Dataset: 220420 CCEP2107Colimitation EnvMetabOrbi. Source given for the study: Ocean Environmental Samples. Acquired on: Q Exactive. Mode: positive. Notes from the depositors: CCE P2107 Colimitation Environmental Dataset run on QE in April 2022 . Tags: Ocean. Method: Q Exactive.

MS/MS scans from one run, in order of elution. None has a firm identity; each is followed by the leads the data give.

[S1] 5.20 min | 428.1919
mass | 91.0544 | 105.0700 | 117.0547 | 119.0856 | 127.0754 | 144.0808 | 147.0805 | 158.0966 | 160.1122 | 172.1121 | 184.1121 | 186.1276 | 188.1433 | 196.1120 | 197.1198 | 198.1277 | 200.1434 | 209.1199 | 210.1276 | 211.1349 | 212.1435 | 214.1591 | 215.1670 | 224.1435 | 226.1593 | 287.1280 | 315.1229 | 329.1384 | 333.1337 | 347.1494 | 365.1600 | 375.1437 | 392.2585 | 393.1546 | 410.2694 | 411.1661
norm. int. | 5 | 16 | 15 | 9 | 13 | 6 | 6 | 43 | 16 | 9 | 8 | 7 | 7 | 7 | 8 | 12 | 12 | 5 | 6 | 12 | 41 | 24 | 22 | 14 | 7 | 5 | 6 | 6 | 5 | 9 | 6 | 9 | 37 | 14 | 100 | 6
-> Composition C20H30NO9+; not identified further. Confidence 1.00.
Peaks: 91.0544 C7H7+; 105.0700 C8H9+; 117.0547 C5H9O3+; 119.0856 C9H11+; 127.0754 C7H11O2+; 147.0805 C10H11O+; 158.0966 C11H12N+; 160.1122 C11H14N+; 172.1121 C12H14N+; 184.1121 C13H14N+; 186.1276 C13H16N+; 188.1433 C13H18N+; 196.1120 C14H14N+; 198.1277 C14H16N+; 200.1434 C14H18N+; 210.1276 C15H16N+; 211.1349 C15H17N+•; 212.1435 C15H18N+; 214.1591 C15H20N+; 215.1670 C15H21N+•; 224.1435 C16H18N+; 226.1593 C16H20N+; 287.1280 C17H19O4+ (C3H11NO5 lost); 315.1229 C18H19O5+ (C2H11NO4 lost); 329.1384 C19H21O5+ (CH9NO4 lost); 333.1337 C18H21O6+ (C2H9NO3 lost); 347.1494 C19H23O6+ (CH7NO3 lost); 365.1600 C19H25O7+ (CH5NO2 lost); 375.1437 C20H23O7+ (2 H2O + NH3 lost); 393.1546 C20H25O8+ (H2O + NH3 lost); 411.1661 C20H27O9+ (NH3 lost)

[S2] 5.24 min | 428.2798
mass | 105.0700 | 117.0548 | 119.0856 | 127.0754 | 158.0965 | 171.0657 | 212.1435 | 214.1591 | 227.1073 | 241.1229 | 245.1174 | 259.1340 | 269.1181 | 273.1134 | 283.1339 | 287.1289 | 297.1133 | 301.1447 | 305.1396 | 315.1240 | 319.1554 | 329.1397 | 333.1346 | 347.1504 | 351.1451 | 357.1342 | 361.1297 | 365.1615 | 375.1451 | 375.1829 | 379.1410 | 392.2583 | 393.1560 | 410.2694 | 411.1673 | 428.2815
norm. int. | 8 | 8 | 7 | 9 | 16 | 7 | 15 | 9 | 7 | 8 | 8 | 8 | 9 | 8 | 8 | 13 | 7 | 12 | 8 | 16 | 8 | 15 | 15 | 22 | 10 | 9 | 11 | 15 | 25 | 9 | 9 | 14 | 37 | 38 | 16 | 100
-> Tentative composition C26H38NO4+. This scan alone may not settle the call.

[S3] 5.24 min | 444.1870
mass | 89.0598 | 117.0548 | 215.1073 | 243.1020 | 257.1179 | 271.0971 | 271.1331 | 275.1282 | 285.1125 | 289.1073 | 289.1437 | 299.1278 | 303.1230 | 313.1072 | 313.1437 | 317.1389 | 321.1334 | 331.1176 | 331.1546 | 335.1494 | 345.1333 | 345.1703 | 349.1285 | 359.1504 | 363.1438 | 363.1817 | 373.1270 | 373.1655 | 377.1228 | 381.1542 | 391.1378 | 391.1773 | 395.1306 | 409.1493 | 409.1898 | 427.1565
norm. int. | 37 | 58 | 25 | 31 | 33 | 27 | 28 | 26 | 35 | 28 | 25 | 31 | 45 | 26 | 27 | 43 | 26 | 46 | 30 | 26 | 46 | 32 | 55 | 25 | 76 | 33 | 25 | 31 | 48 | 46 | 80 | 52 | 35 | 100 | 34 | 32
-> Likely formula C20H26O10 ([M+NH4]+, ion C20H30NO10+). Confidence 0.76.
Peaks: 89.0598 C4H9O2+; 117.0548 C5H9O3+; 215.1073 C14H15O2+; 243.1020 C15H15O3+; 271.1331 C17H19O3+ (C3H11NO7 lost); 275.1282 C16H19O4+ (C4H11NO6 lost); 285.1125 C17H17O4+ (C3H13NO6 lost); 289.1437 C17H21O4+ (C3H9NO6 lost); 299.1278 C18H19O4+ (C2H11NO6 lost); 303.1230 C17H19O5+ (C3H11NO5 lost); 313.1072 C18H17O5+ (C2H13NO5 lost); 313.1437 C19H21O4+ (CH9NO6 lost); 317.1389 C18H21O5+ (C2H9NO5 lost); 321.1334 C17H21O6+ (C3H9NO4 lost); 331.1176 C18H19O6+ (C2H11NO4 lost); 331.1546 C19H23O5+ (CH7NO5 lost); 335.1494 C18H23O6+ (C2H7NO4 lost); 345.1333 C19H21O6+ (CH9NO4 lost); 349.1285 C18H21O7+ (C2H9NO3 lost); 363.1438 C19H23O7+ (CH7NO3 lost); 377.1228 C19H21O8+ (CH9NO2 lost); 381.1542 C19H25O8+ (CH5NO2 lost); 409.1493 C20H25O9+ (H2O + NH3 lost)
